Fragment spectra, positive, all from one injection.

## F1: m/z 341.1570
strong (>30%): 60.066 81.970 84.066 85.962 97.065 [C6H9O+] 101.060 [C5H9O2+] 123.080 [C8H11O+] 209.078 [C9H14NaO4+] 257.114 341.155 [C15H26NaO7+ precursor]
Identity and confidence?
Ion C15H26NaO7+, likely [M+Na]+ of C15H26O7; structure open. A better scan would help confirm this. (p = 0.72) The spectrum may be mixed. Elutes at 12 s. Energy setting: 30.

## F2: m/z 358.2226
strong (>30%): 85.817 88.112 [C5H14N+] 122.356 169.086 [C9H13O3+]
medium (5-30%): 55.112 110.238
Annotation?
Ion formula probably C18H32NO6+. (p = 0.66) The spectrum may be mixed. Elutes at 11 s. Energy setting: 30.

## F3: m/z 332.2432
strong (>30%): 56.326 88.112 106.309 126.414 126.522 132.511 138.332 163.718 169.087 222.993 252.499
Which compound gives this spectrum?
Composition C17H34NO5+; not identified further. A better scan would help confirm this. Some main peaks are unassigned, so the spectrum may be mixed. The spectrum may be mixed. Elutes at 13 s. Energy setting: 30.

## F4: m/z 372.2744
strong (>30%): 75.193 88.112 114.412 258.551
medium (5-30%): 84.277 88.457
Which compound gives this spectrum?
Composition C20H38NO5+; not identified further. A better scan would help confirm this. Some main peaks are unassigned, so the spectrum may be mixed. The spectrum may be mixed. Elutes at 10 s. Energy setting: 30.

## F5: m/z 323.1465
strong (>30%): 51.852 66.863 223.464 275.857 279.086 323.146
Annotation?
Composition C15H24NaO6+; not identified further. This ion alone may not settle the call. Some main peaks are unassigned, so the spectrum may be mixed. The spectrum may be mixed. Elutes at 12 s. Energy setting: 30.

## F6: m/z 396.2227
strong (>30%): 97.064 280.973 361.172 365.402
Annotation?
Ion formula probably C17H34NO9+. A better scan would help confirm this. Some main peaks are unassigned, so the spectrum may be mixed. Elutes at 11 s. Energy setting: 30.

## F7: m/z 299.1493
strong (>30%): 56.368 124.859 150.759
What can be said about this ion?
Ion formula probably C15H23O6+. A better scan would help confirm this. Some main peaks are unassigned, so the spectrum may be mixed. The spectrum may be mixed. Elutes at 12 s. Energy setting: 30.

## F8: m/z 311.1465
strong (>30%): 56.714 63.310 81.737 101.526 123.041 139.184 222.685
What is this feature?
Ion formula probably C14H24NaO6+. This ion alone may not settle the call. Some main peaks are unassigned, so the spectrum may be mixed. The spectrum may be mixed. Elutes at 13 s. Energy setting: 30.

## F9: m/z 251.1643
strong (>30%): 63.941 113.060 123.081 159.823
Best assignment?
Ion formula probably C15H23O3+. Elutes at 13 s. Energy setting: 30.

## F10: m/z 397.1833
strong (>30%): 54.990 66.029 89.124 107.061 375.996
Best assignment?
Ion formula probably C18H30NaO8+. This ion alone may not settle the call. Some main peaks are unassigned, so the spectrum may be mixed. The spectrum may be mixed. Elutes at 13 s. Energy setting: 30.

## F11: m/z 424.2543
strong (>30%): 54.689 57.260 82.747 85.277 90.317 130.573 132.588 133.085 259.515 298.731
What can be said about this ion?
Ion formula probably C19H38NO9+. This ion alone may not settle the call. Some main peaks are unassigned, so the spectrum may be mixed. Elutes at 12 s. Energy setting: 30.

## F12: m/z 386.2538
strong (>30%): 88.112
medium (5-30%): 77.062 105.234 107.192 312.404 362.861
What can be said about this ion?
Ion formula probably C20H36NO6+. Some main peaks are unassigned, so the spectrum may be mixed. The spectrum may be mixed. Elutes at 12 s. Energy setting: 30.

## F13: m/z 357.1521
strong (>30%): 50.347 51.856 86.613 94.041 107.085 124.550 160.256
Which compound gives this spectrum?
Ion formula probably C15H26NaO8+. This ion alone may not settle the call. Some main peaks are unassigned, so the spectrum may be mixed. The spectrum may be mixed. Elutes at 13 s. Energy setting: 30.

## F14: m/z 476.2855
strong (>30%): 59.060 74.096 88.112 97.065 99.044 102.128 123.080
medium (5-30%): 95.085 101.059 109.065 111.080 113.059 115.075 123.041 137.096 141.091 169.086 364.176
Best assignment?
Low-mass fragments fit 169.086 C9H13O3+, 137.096 C9H13O+, 123.080 C8H11O+, 115.075 C6H11O2+, 113.059 C6H9O2+, 111.080 C7H11O+, 109.065 C7H9O+, 102.128 C6H16N+, 101.059 C5H9O2+, 99.044 C5H7O2+, 97.065 C6H9O+, 95.085 C7H11+, 88.112 C5H14N+, 74.096 C4H12N+, 59.060 C2H7N2+. No formula scored well. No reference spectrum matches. Elutes at 13 s. Energy setting: 30.

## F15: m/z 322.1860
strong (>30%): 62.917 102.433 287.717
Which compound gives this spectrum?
Ion formula probably C14H28NO7+. A better scan would help confirm this. Some main peaks are unassigned, so the spectrum may be mixed. Elutes at 10 s. Energy setting: 30.

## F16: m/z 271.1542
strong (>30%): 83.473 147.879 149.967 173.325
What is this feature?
Composition C14H23O5+; not identified further. A better scan would help confirm this. Some main peaks are unassigned, so the spectrum may be mixed. The spectrum may be mixed. Elutes at 12 s. Energy setting: 30.

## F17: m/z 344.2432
strong (>30%): 88.112 [C5H14N+] 99.044 [C5H7O2+] 104.993 107.922
Identity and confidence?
Ion formula probably C18H34NO5+. (p = 0.54) The spectrum may be mixed. Elutes at 13 s. Energy setting: 30.

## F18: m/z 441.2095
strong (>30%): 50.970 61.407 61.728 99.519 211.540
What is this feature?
Composition C20H34NaO9+; not identified further. This ion alone may not settle the call. Some main peaks are unassigned, so the spectrum may be mixed. Elutes at 12 s. Energy setting: 30.

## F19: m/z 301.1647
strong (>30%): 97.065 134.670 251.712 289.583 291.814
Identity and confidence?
Ion formula probably C15H25O6+. A better scan would help confirm this. Some main peaks are unassigned, so the spectrum may be mixed. Elutes at 12 s. Energy setting: 30.

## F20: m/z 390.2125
strong (>30%): 71.995 88.112 94.068 99.044 [C5H7O2+] 101.059 [C5H9O2+] 141.092 [C8H13O2+] 149.023 [C8H5O3+] 250.936
Best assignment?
Ion formula probably C18H32NO8+. A better scan would help confirm this. (p = 0.71) The spectrum may be mixed. Elutes at 12 s. Energy setting: 30.

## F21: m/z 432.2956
strong (>30%): 88.112 [C5H14N+] 99.044 [C5H7O2+]
medium (5-30%): 61.378 154.287 206.044
What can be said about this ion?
Ion formula probably C22H42NO7+. A better scan would help confirm this. (p = 0.87) The spectrum may be mixed. Elutes at 11 s. Energy setting: 30.

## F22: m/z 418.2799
strong (>30%): 60.081 [C3H10N+] 88.112 [C5H14N+] 97.065 [C6H9O+] 99.044 [C5H7O2+] 113.059 [C6H9O2+] 295.713
medium (5-30%): 59.060 63.920 168.845 183.106 231.007 238.892 256.832
Annotation?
Ion formula probably C21H40NO7+. A better scan would help confirm this. (p = 0.88) The spectrum may be mixed. Elutes at 11 s. Energy setting: 30.

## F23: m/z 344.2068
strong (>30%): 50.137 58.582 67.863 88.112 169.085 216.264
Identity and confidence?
Ion formula probably C17H30NO6+. A better scan would help confirm this. Some main peaks are unassigned, so the spectrum may be mixed. The spectrum may be mixed. Elutes at 11 s. Energy setting: 30.

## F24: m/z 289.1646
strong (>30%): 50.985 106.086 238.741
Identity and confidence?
Ion formula probably C14H25O6+. This ion alone may not settle the call. Some main peaks are unassigned, so the spectrum may be mixed. The spectrum may be mixed. Elutes at 11 s. Energy setting: 30.

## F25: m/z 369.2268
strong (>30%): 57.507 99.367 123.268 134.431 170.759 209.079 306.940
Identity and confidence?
Ion formula probably C20H33O6+. This ion alone may not settle the call. Some main peaks are unassigned, so the spectrum may be mixed. The spectrum may be mixed. Elutes at 10 s. Energy setting: 30.

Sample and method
Species: Caenorhabditis elegans
MS platform: Thermo Orbitrap ID-X Tribrid
Study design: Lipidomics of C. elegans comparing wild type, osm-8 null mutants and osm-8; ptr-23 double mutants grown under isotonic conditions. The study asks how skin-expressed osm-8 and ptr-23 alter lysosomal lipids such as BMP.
Method: positive mode lipidomics, C18
Medium: NGM plates with OP50, 51 mM NaCl
Material: whole worms (day 1 adults)
Genotype: osm-8(dr170) mutant
Time: day 1 adult
Project: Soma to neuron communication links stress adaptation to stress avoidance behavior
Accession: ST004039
